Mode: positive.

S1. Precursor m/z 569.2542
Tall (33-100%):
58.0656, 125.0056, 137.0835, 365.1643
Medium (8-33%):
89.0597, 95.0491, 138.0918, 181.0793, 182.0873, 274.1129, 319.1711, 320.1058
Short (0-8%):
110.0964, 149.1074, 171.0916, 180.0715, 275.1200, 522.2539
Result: Small ions: 171.0916 C11H11N2+, 149.1074 C9H13N2+, 138.0918 C8H12NO+, 110.0964 C7H12N+, 95.0491 C6H7O+, 89.0597 C4H9O2+, 58.0656 C3H8N+. Observed at 3.4 min.

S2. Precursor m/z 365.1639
Tall (33-100%):
125.0056 [C6H5OS+], 137.0835 [C8H11NO+•]
Medium (8-33%):
58.0656 [C3H8N+], 89.0597, 95.0491 [C6H7O+], 181.0794 [C9H13N2S+], 182.0872 [C9H14N2S+•], 274.1130 [C15H18N2OS+•], 320.1060 [C15H18N3O3S+ loss of C2H7N], 365.1613 [precursor]
Short (0-8%):
59.0496 [C3H7O+], 70.0654 [C4H8N+], 110.0964 [C7H12N+], 138.0919 [C8H12NO+], 149.1073 [C9H13N2+], 153.0369 [C8H9OS+], 179.0636 [C9H11N2S+], 180.0716
Result: Ion formula probably C17H25N4O3S+. (p = 0.55). Observed at 3.4 min.

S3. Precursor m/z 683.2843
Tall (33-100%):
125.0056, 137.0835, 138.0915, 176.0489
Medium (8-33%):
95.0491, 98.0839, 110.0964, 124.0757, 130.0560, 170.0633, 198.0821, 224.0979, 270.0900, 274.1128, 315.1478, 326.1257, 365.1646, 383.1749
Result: Small ions: 138.0915 C8H12NO+, 124.0757 C7H10NO+, 110.0964 C7H12N+, 95.0491 C6H7O+. Observed at 3.4 min.

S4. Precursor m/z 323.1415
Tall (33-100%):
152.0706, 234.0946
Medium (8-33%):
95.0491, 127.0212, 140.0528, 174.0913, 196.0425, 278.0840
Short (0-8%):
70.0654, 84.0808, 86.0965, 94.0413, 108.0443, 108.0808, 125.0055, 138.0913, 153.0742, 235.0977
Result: Mass differences fit C2H7N to 278.0840. Small ions: 152.0706 C8H10NO2+, 108.0443 C6H6NO+, 95.0491 C6H7O+. Candidate ion formulas, none certain: C16H23N2O3S+ 0.44. Observed at 3.6 min.

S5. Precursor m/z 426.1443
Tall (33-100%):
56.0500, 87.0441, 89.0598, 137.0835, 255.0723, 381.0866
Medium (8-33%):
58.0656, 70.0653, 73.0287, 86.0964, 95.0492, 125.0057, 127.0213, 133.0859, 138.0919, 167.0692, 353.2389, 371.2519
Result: Mass differences fit C2H7N to 381.0866. Small ions: 138.0919 C8H12NO+, 95.0492 C6H7O+, 89.0598 C4H9O2+, 87.0441 C4H7O2+, 86.0964 C5H12N+, 73.0287 C3H5O2+, 70.0653 C4H8N+, 58.0656 C3H8N+, 56.0500 C3H6N+. Observed at 3.7 min.

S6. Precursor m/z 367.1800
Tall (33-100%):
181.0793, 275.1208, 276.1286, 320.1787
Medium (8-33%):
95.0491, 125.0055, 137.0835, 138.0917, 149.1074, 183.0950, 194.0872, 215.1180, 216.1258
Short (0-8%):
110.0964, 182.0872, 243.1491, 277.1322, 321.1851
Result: Small ions: 149.1074 C9H13N2+, 138.0917 C8H12NO+, 110.0964 C7H12N+, 95.0491 C6H7O+. Observed at 3.7 min.

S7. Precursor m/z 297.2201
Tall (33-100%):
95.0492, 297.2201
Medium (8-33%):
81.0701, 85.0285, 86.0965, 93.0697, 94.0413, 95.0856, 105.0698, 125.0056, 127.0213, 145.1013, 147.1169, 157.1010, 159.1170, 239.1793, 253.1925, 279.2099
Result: Mass differences fit H2O to 279.2099. Small ions: 159.1170 C12H15+, 157.1010 C12H13+, 147.1169 C11H15+, 145.1013 C11H13+, 105.0698 C8H9+, 95.0856 C7H11+, 95.0492 C6H7O+, 93.0697 C7H9+, 86.0965 C5H12N+, 85.0285 C4H5O2+, 81.0701 C6H9+. Observed at 3.8 min.

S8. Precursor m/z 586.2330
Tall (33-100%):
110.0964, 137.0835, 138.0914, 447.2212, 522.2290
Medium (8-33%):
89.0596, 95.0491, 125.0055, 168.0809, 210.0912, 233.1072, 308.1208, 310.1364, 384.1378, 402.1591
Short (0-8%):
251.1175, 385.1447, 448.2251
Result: Small ions: 138.0914 C8H12NO+, 110.0964 C7H12N+, 95.0491 C6H7O+, 89.0596 C4H9O2+. Observed at 3.9 min.

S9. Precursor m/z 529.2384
Tall (33-100%):
89.0597 [C4H9O2+], 133.0859, 287.1383
Medium (8-33%):
73.0286 [C3H5O2+], 81.0701 [C6H9+], 85.0285 [C4H5O2+], 87.0441 [C4H7O2+], 110.0964, 125.0055, 138.0913, 177.1124 [C8H17O4+], 353.2090 [C21H30NaO3+]
Short (0-8%):
80.0545, 95.0491 [C6H7O+], 95.0856 [C7H11+], 102.0674, 185.1174 [C10H17O3+], 397.1874 [C20H29O8+]
Result: Ion formula probably C27H38NaO9+. A better scan would help confirm this. (p = 0.72). Observed at 3.9 min.

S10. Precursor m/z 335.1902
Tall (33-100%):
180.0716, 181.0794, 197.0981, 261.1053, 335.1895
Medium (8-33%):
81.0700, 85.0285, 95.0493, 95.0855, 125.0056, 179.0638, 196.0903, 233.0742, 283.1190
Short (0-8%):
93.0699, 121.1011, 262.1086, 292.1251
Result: Candidate ion formulas, none certain: C17H27N4OS+ 0.72. The first would be C17H26N4OS as [M+H]+. Assuming C17H27N4OS+: main product ions: 261.1053 C14H17N2OS+, 233.0742 C12H13N2OS+, 196.0903 C9H14N3S+, 181.0794 C9H13N2S+, 179.0638 C9H11N2S+, 125.0056 C6H5OS+, 121.1011 C9H13+, 95.0855 C7H11+, 95.0493 C6H7O+, 93.0699 C7H9+, 81.0700 C6H9+. Observed at 4.2 min.

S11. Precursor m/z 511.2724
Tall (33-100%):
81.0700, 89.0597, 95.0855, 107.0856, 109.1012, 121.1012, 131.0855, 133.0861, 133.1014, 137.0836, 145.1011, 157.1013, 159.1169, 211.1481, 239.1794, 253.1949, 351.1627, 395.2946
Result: Small ions: 159.1169 C12H15+, 157.1013 C12H13+, 145.1011 C11H13+, 131.0855 C10H11+, 121.1012 C9H13+, 109.1012 C8H13+, 107.0856 C8H11+, 95.0855 C7H11+, 89.0597 C4H9O2+, 81.0700 C6H9+. Observed at 4.2 min.

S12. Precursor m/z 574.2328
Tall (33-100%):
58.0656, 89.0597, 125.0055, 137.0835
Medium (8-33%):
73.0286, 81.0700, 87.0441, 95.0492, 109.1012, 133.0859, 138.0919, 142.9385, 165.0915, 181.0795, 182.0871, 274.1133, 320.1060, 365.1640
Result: Small ions: 165.0915 C10H13O2+, 138.0919 C8H12NO+, 109.1012 C8H13+, 95.0492 C6H7O+, 89.0597 C4H9O2+, 87.0441 C4H7O2+, 81.0700 C6H9+, 73.0286 C3H5O2+, 58.0656 C3H8N+. Observed at 4.2 min.

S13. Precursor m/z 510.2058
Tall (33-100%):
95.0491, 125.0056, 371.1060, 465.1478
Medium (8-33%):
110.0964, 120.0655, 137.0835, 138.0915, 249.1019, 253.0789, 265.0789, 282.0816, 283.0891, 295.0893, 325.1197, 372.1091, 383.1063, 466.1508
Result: Mass differences fit C2H7N to 465.1478. Small ions: 138.0915 C8H12NO+, 120.0655 C4H10NO3+, 110.0964 C7H12N+, 95.0491 C6H7O+. Candidate ion formulas, none certain: C27H32N3O5S+ 0.20. Observed at 4.3 min.

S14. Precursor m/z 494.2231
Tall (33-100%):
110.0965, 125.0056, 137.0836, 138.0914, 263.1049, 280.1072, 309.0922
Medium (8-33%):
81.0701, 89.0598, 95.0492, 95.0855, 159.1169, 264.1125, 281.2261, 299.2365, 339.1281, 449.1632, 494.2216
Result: Small ions: 159.1169 C12H15+, 138.0914 C8H12NO+, 110.0965 C7H12N+, 95.0855 C7H11+, 95.0492 C6H7O+, 89.0598 C4H9O2+, 81.0701 C6H9+. Observed at 4.3 min.

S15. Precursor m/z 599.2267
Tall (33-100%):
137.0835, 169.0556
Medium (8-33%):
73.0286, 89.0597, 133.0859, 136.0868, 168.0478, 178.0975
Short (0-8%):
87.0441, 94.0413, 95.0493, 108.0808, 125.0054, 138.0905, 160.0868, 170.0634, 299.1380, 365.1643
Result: Small ions: 136.0868 C7H10N3+, 89.0597 C4H9O2+, 87.0441 C4H7O2+, 73.0286 C3H5O2+. Observed at 4.4 min.

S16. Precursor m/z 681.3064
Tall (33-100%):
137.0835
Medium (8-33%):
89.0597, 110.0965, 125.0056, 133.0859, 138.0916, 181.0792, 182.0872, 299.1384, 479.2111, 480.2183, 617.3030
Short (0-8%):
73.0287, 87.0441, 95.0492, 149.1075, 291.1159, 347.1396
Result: Small ions: 149.1075 C9H13N2+, 138.0916 C8H12NO+, 110.0965 C7H12N+, 95.0492 C6H7O+, 89.0597 C4H9O2+, 87.0441 C4H7O2+, 73.0287 C3H5O2+. Observed at 4.4 min.

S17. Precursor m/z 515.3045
Tall (33-100%):
89.0597, 381.3153, 399.3257
Medium (8-33%):
81.0701 [C6H9+], 85.0285 [C4H5O2+], 95.0856 [C7H11+], 107.0855 [C8H11+], 109.1012 [C8H13+], 128.0705, 133.0858, 133.1011, 142.9386, 145.1012 [C11H13+], 147.1168 [C11H15+], 159.1167 [C12H15+], 213.1639 [C16H21+], 253.1951 [C19H25+], 417.3362 [C27H45O3+ loss of H2O4S]
Result: Composition C27H47O7S+; not identified further. Likely class: Steroids and steroid derivatives. (p = 1.00). Observed at 4.5 min.

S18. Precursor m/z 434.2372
Tall (33-100%):
81.0700 [C6H9+], 93.0699 [C7H9+], 95.0855 [C7H11+], 105.0698 [C8H9+], 107.0855 [C8H11+], 119.0855 [C9H11+], 123.0804 [C8H11O+], 133.1011, 135.1167 [C10H15+], 159.1166 [C12H15+], 177.1273 [C12H17O+], 183.1018 [C10H15O3+], 197.1376, 237.1481 [C14H21O3+], 253.1949 [C19H25+], 297.1692 [C16H25O5+], 397.3101, 415.3204
Result: Ion formula probably C20H36NO9+. A better scan would help confirm this. (p = 0.90). Observed at 4.6 min.

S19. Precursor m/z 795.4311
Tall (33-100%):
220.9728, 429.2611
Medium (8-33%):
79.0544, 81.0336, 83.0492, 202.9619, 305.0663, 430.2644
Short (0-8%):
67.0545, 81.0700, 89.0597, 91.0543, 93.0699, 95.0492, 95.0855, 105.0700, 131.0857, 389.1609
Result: Small ions: 131.0857 C10H11+, 105.0700 C8H9+, 95.0855 C7H11+, 95.0492 C6H7O+, 93.0699 C7H9+, 91.0543 C7H7+, 89.0597 C4H9O2+, 83.0492 C5H7O+, 81.0700 C6H9+, 81.0336 C5H5O+, 79.0544 C6H7+. Observed at 4.7 min.

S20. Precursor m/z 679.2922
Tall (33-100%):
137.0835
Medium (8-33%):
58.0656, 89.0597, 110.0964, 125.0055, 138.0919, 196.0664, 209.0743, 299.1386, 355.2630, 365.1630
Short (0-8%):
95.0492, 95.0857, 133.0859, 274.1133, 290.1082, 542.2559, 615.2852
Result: Small ions: 138.0919 C8H12NO+, 110.0964 C7H12N+, 95.0492 C6H7O+, 89.0597 C4H9O2+, 58.0656 C3H8N+. Observed at 4.9 min.

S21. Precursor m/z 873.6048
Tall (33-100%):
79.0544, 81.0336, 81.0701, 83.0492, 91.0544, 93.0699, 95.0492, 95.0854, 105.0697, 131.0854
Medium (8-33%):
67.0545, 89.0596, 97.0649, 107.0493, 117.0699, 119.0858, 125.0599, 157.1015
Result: Small ions: 157.1015 C12H13+, 131.0854 C10H11+, 125.0599 C7H9O2+, 119.0858 C9H11+, 117.0699 C9H9+, 107.0493 C7H7O+, 105.0697 C8H9+, 97.0649 C6H9O+, 95.0854 C7H11+, 95.0492 C6H7O+, 93.0699 C7H9+, 91.0544 C7H7+, 89.0596 C4H9O2+, 83.0492 C5H7O+, 81.0701 C6H9+, 81.0336 C5H5O+, 79.0544 C6H7+, 67.0545 C5H7+. Observed at 5.0 min.

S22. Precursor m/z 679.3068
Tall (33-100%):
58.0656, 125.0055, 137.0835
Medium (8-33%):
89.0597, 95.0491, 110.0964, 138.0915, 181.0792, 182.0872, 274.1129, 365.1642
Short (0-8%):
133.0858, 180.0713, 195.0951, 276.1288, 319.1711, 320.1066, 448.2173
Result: Small ions: 138.0915 C8H12NO+, 110.0964 C7H12N+, 95.0491 C6H7O+, 89.0597 C4H9O2+, 58.0656 C3H8N+. Observed at 5.0 min.

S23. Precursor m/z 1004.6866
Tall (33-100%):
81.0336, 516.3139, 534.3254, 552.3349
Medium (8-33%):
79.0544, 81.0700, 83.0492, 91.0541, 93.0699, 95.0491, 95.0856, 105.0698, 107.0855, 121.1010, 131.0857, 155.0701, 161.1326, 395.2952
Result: Small ions: 161.1326 C12H17+, 155.0701 C8H11O3+, 131.0857 C10H11+, 121.1010 C9H13+, 107.0855 C8H11+, 105.0698 C8H9+, 95.0856 C7H11+, 95.0491 C6H7O+, 93.0699 C7H9+, 91.0541 C7H7+, 83.0492 C5H7O+, 81.0700 C6H9+, 81.0336 C5H5O+, 79.0544 C6H7+. Observed at 5.1 min.

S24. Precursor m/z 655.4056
Tall (33-100%):
165.0910 [C10H13O2+], 205.1223 [C13H17O2+]
Medium (8-33%):
81.0700 [C6H9+], 89.0597 [C4H9O2+], 133.0858, 381.1544 [C19H25O8+]
Short (0-8%):
69.0701, 73.0286, 87.0439 [C4H7O2+], 95.0855 [C7H11+], 109.1012 [C8H13+], 137.1324 [C10H17+], 141.0184 [C6H5O4+], 166.0945, 206.1253, 249.1481 [C15H21O3+], 341.1231 [C16H21O8+], 425.3411 [C29H45O2+]
Result: Ion formula probably C35H59O11+. (p = 0.71). Observed at 5.1 min.
Ranked candidates for C35H58O11 [M+H]+: Cc1c(C)c2c(c(C)c1OC1OC(C(=O)O)C(O)C(O)C1O)CCC(C)(CCCC(C)CCCC(C)(O)CCC(O)C(C)(C)O)O2 (in silico) (0.12); Cc1c(C)c2c(c(C)c1O)CCC(C)(CCCC(C)CCCC(C)(O)CCC(O)C(C)(C)OC1OC(C(=O)O)C(O)C(O)C1O)O2 (in silico) (0.04); other (0.84)

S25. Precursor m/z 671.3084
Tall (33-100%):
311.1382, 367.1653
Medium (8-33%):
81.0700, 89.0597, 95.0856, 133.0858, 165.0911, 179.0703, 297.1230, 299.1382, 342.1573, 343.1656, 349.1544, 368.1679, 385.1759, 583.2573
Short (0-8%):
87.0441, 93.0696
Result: Small ions: 95.0856 C7H11+, 93.0696 C7H9+, 89.0597 C4H9O2+, 87.0441 C4H7O2+, 81.0700 C6H9+. Observed at 5.1 min.

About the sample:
Organism or sample type: Homo sapiens
Mass spectrometer: Q Exactive
Study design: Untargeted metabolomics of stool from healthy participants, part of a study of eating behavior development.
Sample metadata: extract: ethanol-water (9:1); clinical group: healthy; material: stool; method: C18 RP-UHPLC, Q Exactive, positive mode
Data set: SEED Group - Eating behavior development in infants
Keywords: Metabolomics
Accession: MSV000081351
